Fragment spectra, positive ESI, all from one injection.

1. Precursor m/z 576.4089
#1 559.3862,78 = C30H55O9+ (loss of NH3)
#2 549.2192,78
#3 447.2585,162 = C22H39O9+
#4 321.2428,102
#5 277.2162,970 = C18H29O2+
#6 259.2051,60 = C18H27O+
#7 233.1900,476 = C16H25O+
#8 221.1384,49 = C10H21O5+
#9 209.1172,150 = C12H17O3+
#10 191.1062,59 = C12H15O2+
#11 177.1121,283 = C8H17O4+
#12 165.0910,400 = C10H13O2+
#13 149.0962,45 = C10H13O+
#14 147.0804,146 = C10H11O+
#15 133.0859,999 = C6H13O3+
#16 131.0701,55 = C6H11O3+
#17 121.0647,244 = C8H9O+
-> [M+NH4]+ of C30H54O9; best candidate, uncertain: Anapoe-X-114, CC(C)(C)CC(C)(C)c1ccc(OCCOCCOCCOCCOCCOCCOCCOCCO)cc1. Class: Benzene and substituted derivatives. tR 6.0 min.
Structure candidates for C30H54O9 [M+NH4]+, most likely first: 0.61 Anapoe-X-114, CC(C)(C)CC(C)(C)c1ccc(OCCOCCOCCOCCOCCOCCOCCOCCO)cc1; 0.39 other

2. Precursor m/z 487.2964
#1 431.2340,170 = C25H36O4P+ (loss of C4H8)
#2 375.1721,999 = C21H28O4P+
#3 319.1090,196 = C17H20O4P+
-> [M+H]+ of C29H43O4P; best candidate, uncertain: CC(C)(C)c1cc2c(c(C(C)(C)C)c1)OP(=O)(O)Oc1c(cc(C(C)(C)C)cc1C(C)(C)C)C2. Class: Organic phosphoric acids and derivatives. tR 6.4 min.
Structure candidates for C29H43O4P [M+H]+, most likely first: 0.52 CC(C)(C)c1cc2c(c(C(C)(C)C)c1)OP(=O)(O)Oc1c(cc(C(C)(C)C)cc1C(C)(C)C)C2; 0.48 other

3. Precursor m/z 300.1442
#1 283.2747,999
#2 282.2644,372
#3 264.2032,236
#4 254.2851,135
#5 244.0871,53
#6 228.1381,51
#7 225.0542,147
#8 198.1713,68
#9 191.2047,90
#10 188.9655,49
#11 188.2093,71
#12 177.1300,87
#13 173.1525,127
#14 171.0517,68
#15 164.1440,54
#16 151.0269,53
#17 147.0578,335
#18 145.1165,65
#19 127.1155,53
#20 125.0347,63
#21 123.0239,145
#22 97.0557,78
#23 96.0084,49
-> By mass alone: 164.1440 C11H18N+, 125.0347 C5H5N2O2+. No formula scored well. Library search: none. tR 5.4 min.

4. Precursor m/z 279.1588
#1 229.9240,50
#2 149.0232,999 = C8H5O3+
-> C16H23O4+; most likely C16H22O4 as [M+H]+. No structure assigned. Class: Benzene and substituted derivatives. tR 5.4 min.
Structure candidates for C16H22O4 [M+H]+, most likely first: 0.30 Dibutyl phthalate, CCCCOC(=O)c1ccccc1C(=O)OCCCC; 0.08 Diisobutyl phthalate, CC(C)COC(=O)c1ccccc1C(=O)OCC(C)C; 0.05 MEHP, CCCCC(CC)COC(=O)c1ccccc1C(=O)O; 0.05 Octyl hydrogen phthalate, CCCCCCCCOC(=O)c1ccccc1C(=O)O; 0.52 other

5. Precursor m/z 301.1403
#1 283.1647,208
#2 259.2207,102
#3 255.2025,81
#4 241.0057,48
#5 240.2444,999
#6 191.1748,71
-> Composition C16H22NaO4+; not identified further. Another ion of the same compound would help confirm this. Much of the strong signal is not assigned to this ion. tR 6.4 min.

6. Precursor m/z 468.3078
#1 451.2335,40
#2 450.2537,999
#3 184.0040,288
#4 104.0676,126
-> Best ion formula, uncertain: C22H47NO7P+. A better scan would help confirm this. Much of the strong signal is not assigned to this ion. tR 6.3 min.

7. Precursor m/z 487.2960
#1 431.2341,160 = C25H36O4P+ (loss of C4H8)
#2 375.1719,999 = C21H28O4P+
#3 319.1092,179 = C17H20O4P+
-> [M+H]+ of C29H43O4P; best candidate, uncertain: CC(C)(C)c1cc2c(c(C(C)(C)C)c1)OP(=O)(O)Oc1c(cc(C(C)(C)C)cc1C(C)(C)C)C2. Class: Organic phosphoric acids and derivatives. tR 6.0 min.
Structure candidates for C29H43O4P [M+H]+, most likely first: 0.54 CC(C)(C)c1cc2c(c(C(C)(C)C)c1)OP(=O)(O)Oc1c(cc(C(C)(C)C)cc1C(C)(C)C)C2; 0.04 CC(C)(C)c1ccc2c(C(C)(C)C)c1Cc1c(C(C)(C)C)ccc(c1C(C)(C)C)OP(=O)(O)O2; 0.04 COP1(=O)Oc2c(cc(C(C)(C)C)cc2C(C)(C)C)-c2cc(C(C)(C)C)cc(C(C)(C)C)c2O1; 0.04 CC(C)(C)c1cc2c(c(C(C)(C)C)c1)Cc1c(cc(C(C)(C)C)cc1C(C)(C)C)OP(=O)(O)O2; 0.34 other

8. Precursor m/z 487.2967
#1 431.2344,174 = C25H36O4P+ (loss of C4H8)
#2 375.1721,999 = C21H28O4P+
#3 319.1093,178 = C17H20O4P+
-> [M+H]+ of C29H43O4P; best candidate, uncertain: CC(C)(C)c1cc2c(c(C(C)(C)C)c1)OP(=O)(O)Oc1c(cc(C(C)(C)C)cc1C(C)(C)C)C2. Class: Organic phosphoric acids and derivatives. tR 5.4 min.
Structure candidates for C29H43O4P [M+H]+, most likely first: 0.54 CC(C)(C)c1cc2c(c(C(C)(C)C)c1)OP(=O)(O)Oc1c(cc(C(C)(C)C)cc1C(C)(C)C)C2; 0.04 CC(C)(C)c1ccc2c(C(C)(C)C)c1Cc1c(C(C)(C)C)ccc(c1C(C)(C)C)OP(=O)(O)O2; 0.04 COP1(=O)Oc2c(cc(C(C)(C)C)cc2C(C)(C)C)-c2cc(C(C)(C)C)cc(C(C)(C)C)c2O1; 0.04 CC(C)(C)c1cc2c(c(C(C)(C)C)c1)Cc1c(cc(C(C)(C)C)cc1C(C)(C)C)OP(=O)(O)O2; 0.34 other

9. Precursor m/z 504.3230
#1 487.2977,224 = C29H44O4P+ (loss of NH3)
#2 431.2346,729 = C25H36O4P+ (loss of C4H11N)
#3 375.1721,999 = C21H28O4P+
#4 319.1091,67 = C17H20O4P+
-> Best ion formula, uncertain: C29H47NO4P+. tR 5.8 min.
Structure candidates for C29H43O4P [M+NH4]+, most likely first: 0.47 CC(C)(C)c1cc2c(c(C(C)(C)C)c1)OP(=O)(O)Oc1c(cc(C(C)(C)C)cc1C(C)(C)C)C2; 0.53 other

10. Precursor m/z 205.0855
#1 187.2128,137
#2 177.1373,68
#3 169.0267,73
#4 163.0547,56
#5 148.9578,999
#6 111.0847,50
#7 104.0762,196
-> Best ion formula, uncertain: C12H13O3+. A better scan would help confirm this. Much of the strong signal is not assigned to this ion. tR 5.6 min.

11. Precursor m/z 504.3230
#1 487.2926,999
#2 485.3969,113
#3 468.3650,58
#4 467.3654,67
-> Best ion formula, uncertain: C29H47NO4P+. Another ion of the same compound would help confirm this. tR 6.4 min.

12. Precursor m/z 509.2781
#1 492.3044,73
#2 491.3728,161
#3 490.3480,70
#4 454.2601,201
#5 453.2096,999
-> Composition C29H43NaO4P+; not identified further. Another ion of the same compound would help confirm this. tR 6.1 min.

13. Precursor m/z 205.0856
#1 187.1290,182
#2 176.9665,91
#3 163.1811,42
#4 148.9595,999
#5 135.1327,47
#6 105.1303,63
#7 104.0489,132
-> Best ion formula, uncertain: C12H13O3+. A better scan would help confirm this. Much of the strong signal is not assigned to this ion. tR 6.3 min.

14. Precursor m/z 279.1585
#1 149.0233,999 = C8H5O3+
-> [M+H]+ of C16H22O4; a weak lead is Dibutyl phthalate, CCCCOC(=O)c1ccccc1C(=O)OCCCC or something close to it. Class: Benzene and substituted derivatives. tR 6.2 min.
Structure candidates for C16H22O4 [M+H]+, most likely first: 0.52 Dibutyl phthalate, CCCCOC(=O)c1ccccc1C(=O)OCCCC; 0.07 Diisobutyl phthalate, CC(C)COC(=O)c1ccccc1C(=O)OCC(C)C; 0.05 MEHP, CCCCC(CC)COC(=O)c1ccccc1C(=O)O; 0.36 other

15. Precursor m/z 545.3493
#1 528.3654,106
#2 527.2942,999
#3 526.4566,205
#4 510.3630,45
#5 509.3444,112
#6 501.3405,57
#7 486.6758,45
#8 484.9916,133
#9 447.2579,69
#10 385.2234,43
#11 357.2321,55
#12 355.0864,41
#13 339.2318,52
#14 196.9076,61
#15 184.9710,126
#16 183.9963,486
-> Best ion formula, uncertain: C31H50N2O4P+. Another ion of the same compound would help confirm this. Much of the strong signal is not assigned to this ion. tR 6.3 min.

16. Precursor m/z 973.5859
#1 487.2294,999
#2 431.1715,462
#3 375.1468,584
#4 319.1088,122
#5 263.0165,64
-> Best ion formula, uncertain: C58H87O8P2+. A better scan would help confirm this. tR 6.0 min.

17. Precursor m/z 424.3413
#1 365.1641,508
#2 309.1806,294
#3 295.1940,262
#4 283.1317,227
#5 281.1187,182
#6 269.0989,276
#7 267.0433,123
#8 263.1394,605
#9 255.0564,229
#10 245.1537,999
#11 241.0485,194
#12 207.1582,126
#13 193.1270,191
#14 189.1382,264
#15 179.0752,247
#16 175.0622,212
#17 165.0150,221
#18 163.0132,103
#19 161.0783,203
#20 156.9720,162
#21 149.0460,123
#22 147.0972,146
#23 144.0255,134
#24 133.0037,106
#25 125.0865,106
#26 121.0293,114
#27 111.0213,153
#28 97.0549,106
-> Best ion formula, uncertain: C25H46NO4+. Much of the strong signal is not assigned to this ion. tR 6.6 min.

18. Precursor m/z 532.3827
#1 515.3586,133 = C28H51O8+ (loss of NH3)
#2 487.2975,103
#3 431.2345,285
#4 403.2330,339 = C20H35O8+ (piece *c1ccc(OCCOCCOCCOCCOCCOCCOCCO)cc1)
#5 375.1723,329
#6 359.2066,65 = C18H31O7+
#7 321.2427,117
#8 315.1801,68 = C16H27O6+
#9 277.2163,859 = C18H29O2+ (piece *CCOCCOc1ccc(C(C)(C)CC(C)(C)C)cc1)
#10 259.2057,53 = C18H27O+
#11 233.1901,446 = C16H25O+ (piece *CCOc1ccc(C(C)(C)CC(C)(C)C)cc1)
#12 221.1384,46
#13 209.1174,253 = C12H17O3+
#14 191.1067,54 = C12H15O2+
#15 177.1122,283
#16 165.0911,483 = C10H13O2+
#17 147.0806,125 = C10H11O+
#18 133.0860,999
#19 121.0648,325 = C8H9O+
-> [M+NH4]+ of C28H50O8, probably CC(C)(C)CC(C)(C)c1ccc(OCCOCCOCCOCCOCCOCCOCCO)cc1. Class: Benzene and substituted derivatives. tR 6.0 min.
Structure candidates for C28H50O8 [M+NH4]+, most likely first: 0.73 CC(C)(C)CC(C)(C)c1ccc(OCCOCCOCCOCCOCCOCCOCCO)cc1; 0.27 other

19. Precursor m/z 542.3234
#1 525.1455,112
#2 524.2881,999 = C28H45O7P+•
#3 184.0189,258
-> Composition C28H49NO7P+; not identified further. Class: Glycerophospholipids. A better scan would help confirm this. tR 5.9 min.

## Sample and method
Organism: Homo sapiens
Instrument: LTQ Velos ETD
Study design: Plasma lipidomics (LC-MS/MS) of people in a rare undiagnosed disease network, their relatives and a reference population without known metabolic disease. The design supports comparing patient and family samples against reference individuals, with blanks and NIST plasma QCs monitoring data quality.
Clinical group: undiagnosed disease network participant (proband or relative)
Material: blood plasma
Method: LC-MS/MS lipidomics positive mode
Title: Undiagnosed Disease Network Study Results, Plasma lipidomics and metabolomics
